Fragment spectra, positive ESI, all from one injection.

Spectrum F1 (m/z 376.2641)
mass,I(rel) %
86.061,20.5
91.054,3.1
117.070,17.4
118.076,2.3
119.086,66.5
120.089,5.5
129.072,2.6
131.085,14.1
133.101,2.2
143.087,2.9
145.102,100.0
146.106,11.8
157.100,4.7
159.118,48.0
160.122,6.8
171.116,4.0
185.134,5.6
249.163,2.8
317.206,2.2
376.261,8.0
Ion formula probably C26H34NO+. RT 7.5 min.
Fragment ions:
  86.061: C4H8NO+
  117.070: C9H9+
  119.086: C9H11+
  131.085: C10H11+
  145.102: C11H13+
  159.118: C12H15+
  185.134: C14H17+
  376.261: C26H34NO+ (precursor)

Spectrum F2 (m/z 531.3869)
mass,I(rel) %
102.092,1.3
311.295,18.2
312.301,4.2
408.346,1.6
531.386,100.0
Ion formula probably C27H56NaO8+. Likely class: Organooxygen compounds. Another ion of the same compound would help confirm this. RT 7.6 min.
Fragment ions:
  311.295: C20H39O2+
  531.386: C27H56NaO8+ (precursor)

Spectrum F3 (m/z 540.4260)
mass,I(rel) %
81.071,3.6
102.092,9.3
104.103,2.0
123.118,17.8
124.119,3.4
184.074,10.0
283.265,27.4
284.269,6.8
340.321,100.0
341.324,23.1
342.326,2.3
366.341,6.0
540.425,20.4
Ion C31H58NO6+, likely [M+H]+ of C31H57NO6; structure open. Likely class: Fatty Acyls. RT 7.3 min.
Fragment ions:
  102.092: C5H12NO+
  123.118: C9H15+
  283.265: C18H35O2+
  340.321: C21H42NO2+
  540.425: C31H58NO6+ (precursor)
Structure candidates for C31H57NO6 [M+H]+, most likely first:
  CCCCCCCCCCCCCCCC(=O)OCCN1C(C)(C)CC(OC(=O)CCC(=O)O)CC1(C)C (in silico): 0.23
  not listed: 0.77

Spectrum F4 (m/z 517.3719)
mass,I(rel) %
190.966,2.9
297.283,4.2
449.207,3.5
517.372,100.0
Ion formula probably C26H54NaO8+. Another ion of the same compound would help confirm this. RT 7.2 min.

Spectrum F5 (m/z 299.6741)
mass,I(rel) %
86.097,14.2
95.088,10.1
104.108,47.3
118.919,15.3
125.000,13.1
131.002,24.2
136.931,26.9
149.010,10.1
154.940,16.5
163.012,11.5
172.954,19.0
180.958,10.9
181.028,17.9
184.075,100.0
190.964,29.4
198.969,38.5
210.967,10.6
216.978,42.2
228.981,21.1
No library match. No formula scored well. By mass alone: 86.097 C5H12N+. RT 7.0 min.

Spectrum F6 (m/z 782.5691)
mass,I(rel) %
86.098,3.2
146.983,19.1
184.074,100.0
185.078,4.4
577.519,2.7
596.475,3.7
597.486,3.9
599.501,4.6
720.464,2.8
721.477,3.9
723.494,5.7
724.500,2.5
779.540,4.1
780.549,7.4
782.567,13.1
Ion formula probably C44H81NO8P+. Likely class: Glycerophospholipids. RT 8.3 min.
Fragment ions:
  184.074: C5H15NO4P+
  723.494: C41H72O8P+ (loss of C3H9N)
  782.567: C44H81NO8P+ (precursor)

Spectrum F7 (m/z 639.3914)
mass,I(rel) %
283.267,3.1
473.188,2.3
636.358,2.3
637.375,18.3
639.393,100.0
Ion formula probably C36H56NaO8+. This scan alone may not settle the call. RT 8.1 min.

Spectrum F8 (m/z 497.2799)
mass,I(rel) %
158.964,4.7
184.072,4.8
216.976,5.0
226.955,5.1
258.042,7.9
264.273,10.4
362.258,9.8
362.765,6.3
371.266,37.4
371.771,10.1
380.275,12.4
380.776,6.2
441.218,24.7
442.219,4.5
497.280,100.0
[M+H]+ of C24H40N4O5S; best candidate, uncertain: Cc1c(C)c(S(=O)(=O)NC(N)=NCCCC(N)C(=O)OC(C)(C)C)c(C)c2c1OC(C)(C)CC2. This scan alone may not settle the call. RT 7.8 min.
Fragment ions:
  158.964: C4HNO4S+•
  184.072: C7H10N3O3+
  258.042: C13H8NO5+
  362.258: C21H34N2O3+•
  371.266: C18H35N4O4+
  380.275: C21H38N3OS+
  441.218: C20H33N4O5S+ (loss of C4H8)
  497.280: C24H41N4O5S+ (precursor)
Structure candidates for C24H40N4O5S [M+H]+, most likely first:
  Cc1c(C)c(S(=O)(=O)NC(N)=NCCCC(N)C(=O)OC(C)(C)C)c(C)c2c1OC(C)(C)CC2: 0.53
  not listed: 0.47

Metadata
Organism: Mus musculus
Acquired on: impact
Preparation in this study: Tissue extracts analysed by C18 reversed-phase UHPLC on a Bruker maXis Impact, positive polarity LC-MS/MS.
Material: vagina
Treatment: Trichomonas colonization
Method: C18 RP-UHPLC positive maXis Impact
